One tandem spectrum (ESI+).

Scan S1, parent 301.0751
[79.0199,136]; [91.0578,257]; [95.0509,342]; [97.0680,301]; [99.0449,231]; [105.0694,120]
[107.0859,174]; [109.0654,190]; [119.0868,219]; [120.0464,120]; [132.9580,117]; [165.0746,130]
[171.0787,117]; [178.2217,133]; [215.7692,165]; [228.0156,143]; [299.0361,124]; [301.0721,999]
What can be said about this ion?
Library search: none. No confident formula. Fragments with one fitting formula: 95.0509 C6H7O+. It comes off at 2.4 min.

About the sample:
Acquired on: maXis
Run type: blank
Data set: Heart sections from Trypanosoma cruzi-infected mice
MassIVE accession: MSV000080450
